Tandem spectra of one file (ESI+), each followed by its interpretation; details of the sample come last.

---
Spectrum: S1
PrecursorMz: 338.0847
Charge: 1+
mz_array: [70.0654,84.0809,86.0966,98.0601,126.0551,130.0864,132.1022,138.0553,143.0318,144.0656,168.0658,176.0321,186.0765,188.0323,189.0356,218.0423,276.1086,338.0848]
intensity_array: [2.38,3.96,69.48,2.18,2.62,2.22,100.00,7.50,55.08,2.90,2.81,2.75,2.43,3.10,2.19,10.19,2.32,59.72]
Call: Ion formula probably C13H17NNaO8+. This ion alone may not settle the call. Confidence 0.54. Retention 0.4 min.
Assigned peaks: m/z 338.0848 precursor; m/z 218.0423 C9H9NNaO4+; m/z 143.0318 C4H8NaO4+; m/z 138.0553 C7H8NO2+; m/z 132.1022 C6H14NO2+; m/z 86.0966 C5H12N+

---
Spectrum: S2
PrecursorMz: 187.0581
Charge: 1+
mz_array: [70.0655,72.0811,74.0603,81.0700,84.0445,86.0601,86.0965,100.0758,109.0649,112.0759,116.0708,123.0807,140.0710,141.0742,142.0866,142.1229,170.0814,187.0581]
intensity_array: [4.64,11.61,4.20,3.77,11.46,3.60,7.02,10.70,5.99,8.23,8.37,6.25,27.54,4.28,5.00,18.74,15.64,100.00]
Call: Low-mass fragments fit 84.0445 C4H6NO+. Commonly read as 84.0445 (glutamate or glutamine fragment), though other structures fit. Retention 0.4 min.

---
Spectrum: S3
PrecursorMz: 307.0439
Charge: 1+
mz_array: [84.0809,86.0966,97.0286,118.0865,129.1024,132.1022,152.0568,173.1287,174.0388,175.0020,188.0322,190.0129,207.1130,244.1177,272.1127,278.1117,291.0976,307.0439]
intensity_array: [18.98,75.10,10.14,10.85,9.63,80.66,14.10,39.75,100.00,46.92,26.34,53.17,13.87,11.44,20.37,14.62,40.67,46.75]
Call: Mass differences fit C5H8O4 to 175.0020. Low-mass fragments fit 97.0286 C5H5O2+, 86.0966 C5H12N+, 84.0809 C5H10N+. Commonly read as 86.0966 (leucine or isoleucine immonium), 84.0809 (lysine or pipecolate immonium), though other structures fit. Retention 0.4 min.

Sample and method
Species: Homo sapiens
Acquired on: Q Exactive
Study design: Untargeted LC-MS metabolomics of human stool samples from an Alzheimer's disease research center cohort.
Material: stool
Data set: U19 Stanford ADRC Samples
Accession: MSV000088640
